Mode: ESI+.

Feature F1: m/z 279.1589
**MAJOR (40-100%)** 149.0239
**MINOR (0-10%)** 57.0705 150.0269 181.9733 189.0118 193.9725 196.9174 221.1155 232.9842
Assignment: [M+H]+ of C16H22O4; a weak lead is Dibutyl phthalate, CCCCOC(=O)c1ccccc1C(=O)OCCCC or something close to it. Likely class: Benzene and substituted derivatives.
Ranked candidates for C16H22O4 [M+H]+: Dibutyl phthalate, CCCCOC(=O)c1ccccc1C(=O)OCCCC: 0.55; Diisobutyl phthalate, CC(C)COC(=O)c1ccccc1C(=O)OCC(C)C: 0.11; other: 0.34
Peaks: 149.0239 = C8H5O3+; 57.0705 = C4H9+

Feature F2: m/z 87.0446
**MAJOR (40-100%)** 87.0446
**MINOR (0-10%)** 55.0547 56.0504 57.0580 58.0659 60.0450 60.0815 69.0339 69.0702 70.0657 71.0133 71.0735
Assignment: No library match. No formula scored well. Neutral losses: H2O to 69.0339. Low-mass fragments fit 71.0133 C3H3O2+, 69.0339 C4H5O+, 55.0547 C4H7+.

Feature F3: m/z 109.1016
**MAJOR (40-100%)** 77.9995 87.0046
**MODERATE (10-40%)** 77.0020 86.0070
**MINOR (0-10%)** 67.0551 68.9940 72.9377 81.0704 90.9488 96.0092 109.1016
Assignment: Best ion formula, uncertain: C8H13+. The call may need more than this one scan. Some main peaks are unassigned, so the spectrum may be mixed.

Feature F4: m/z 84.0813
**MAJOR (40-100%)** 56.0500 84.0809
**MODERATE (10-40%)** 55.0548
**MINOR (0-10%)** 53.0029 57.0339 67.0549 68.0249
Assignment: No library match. No formula scored well. Neutral losses: C2H4 to 56.0500. Low-mass fragments fit 67.0549 C5H7+, 56.0500 C3H6N+, 55.0548 C4H7+.

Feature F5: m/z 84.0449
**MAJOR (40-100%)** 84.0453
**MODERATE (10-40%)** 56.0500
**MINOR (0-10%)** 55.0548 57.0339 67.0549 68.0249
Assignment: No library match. No formula scored well. Neutral losses: CO to 56.0500. Low-mass fragments fit 56.0500 C3H6N+.

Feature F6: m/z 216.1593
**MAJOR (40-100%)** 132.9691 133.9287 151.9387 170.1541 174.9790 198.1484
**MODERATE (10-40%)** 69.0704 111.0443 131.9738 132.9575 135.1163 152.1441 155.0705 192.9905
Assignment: The ion is C11H22NO3+. Some main peaks are unassigned, so the spectrum may be mixed.

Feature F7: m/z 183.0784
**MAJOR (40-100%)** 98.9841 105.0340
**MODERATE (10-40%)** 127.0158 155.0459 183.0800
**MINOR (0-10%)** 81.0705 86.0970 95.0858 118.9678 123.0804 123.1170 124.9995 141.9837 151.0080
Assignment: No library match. No formula scored well. Neutral losses: C4H8 to 127.0158. Low-mass fragments fit 155.0459 C6H7N2O3+, 86.0970 C5H12N+.

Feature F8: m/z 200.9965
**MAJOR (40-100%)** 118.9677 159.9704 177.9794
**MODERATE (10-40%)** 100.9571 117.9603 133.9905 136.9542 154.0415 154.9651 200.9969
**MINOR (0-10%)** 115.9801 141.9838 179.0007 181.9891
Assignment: Reads as inorganic or metal-containing ion.

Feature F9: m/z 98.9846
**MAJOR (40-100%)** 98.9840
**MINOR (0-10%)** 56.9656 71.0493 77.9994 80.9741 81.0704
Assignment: Best ion formula, uncertain: CH4ClO3+. Possibly formed in the source.

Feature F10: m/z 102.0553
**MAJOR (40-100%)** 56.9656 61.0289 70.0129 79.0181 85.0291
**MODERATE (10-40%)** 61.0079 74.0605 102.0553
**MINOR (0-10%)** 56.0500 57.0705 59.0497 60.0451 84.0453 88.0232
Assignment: Best ion formula, uncertain: C4H8NO2+. Some main peaks are unassigned, so the spectrum may be mixed.

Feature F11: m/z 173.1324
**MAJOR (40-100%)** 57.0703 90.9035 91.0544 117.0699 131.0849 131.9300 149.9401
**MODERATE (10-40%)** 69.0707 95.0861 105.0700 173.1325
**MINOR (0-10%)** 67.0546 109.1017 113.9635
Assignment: Best ion formula, uncertain: C13H17+. This ion alone may not settle the call.
Peaks: 173.1325 = C13H17+ precursor; 131.0849 = C10H11+; 117.0699 = C9H9+; 109.1017 = C8H13+; 105.0700 = C8H9+; 95.0861 = C7H11+; 91.0544 = C7H7+; 69.0707 = C5H9+; 67.0546 = C5H7+; 57.0703 = C4H9+

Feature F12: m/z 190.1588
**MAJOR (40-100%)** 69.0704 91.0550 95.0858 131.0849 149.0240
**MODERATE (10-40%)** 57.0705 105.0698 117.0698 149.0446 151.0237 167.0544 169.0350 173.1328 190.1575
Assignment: Best ion formula, uncertain: C13H20N+.
Peaks: 190.1575 = C13H20N+ precursor; 173.1328 = C13H17+; 117.0698 = C9H9+; 105.0698 = C8H9+; 95.0858 = C7H11+; 91.0550 = C7H7+; 69.0704 = C5H9+; 57.0705 = C4H9+

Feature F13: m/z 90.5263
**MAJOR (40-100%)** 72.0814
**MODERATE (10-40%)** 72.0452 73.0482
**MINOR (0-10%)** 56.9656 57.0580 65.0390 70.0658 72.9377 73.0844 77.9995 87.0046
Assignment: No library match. No formula scored well.

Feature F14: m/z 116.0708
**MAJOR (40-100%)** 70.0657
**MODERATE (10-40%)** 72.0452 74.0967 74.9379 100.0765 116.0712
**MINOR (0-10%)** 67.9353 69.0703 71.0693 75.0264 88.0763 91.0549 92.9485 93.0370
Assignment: Likely Proline, O=C(O)C1CCCN1 (C5H9NO2, [M+H]+). Likely class: Carboxylic acids and derivatives.
Ranked candidates for C5H9NO2 [M+H]+: Proline, O=C(O)C1CCCN1: 0.77; 2-(prop-1-enylamino)acetic acid, CC=CNCC(=O)O: 0.03; other: 0.20
Peaks: 116.0712 = C5H10NO2+ precursor; 72.0452 = C3H6NO+; 70.0657 = C4H8N+ pyrrolinium (proline/pyrrolidine immonium)

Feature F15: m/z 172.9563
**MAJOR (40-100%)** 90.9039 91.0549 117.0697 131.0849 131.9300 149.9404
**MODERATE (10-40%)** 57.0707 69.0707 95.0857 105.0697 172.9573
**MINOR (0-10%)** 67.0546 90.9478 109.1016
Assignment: Reads as inorganic or metal-containing ion. This scan alone may not settle the call.

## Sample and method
Organism listed for the study: Rattus norvegicus
Mass spectrometer: Thermo Q Exactive HF-X Orbitrap
Method: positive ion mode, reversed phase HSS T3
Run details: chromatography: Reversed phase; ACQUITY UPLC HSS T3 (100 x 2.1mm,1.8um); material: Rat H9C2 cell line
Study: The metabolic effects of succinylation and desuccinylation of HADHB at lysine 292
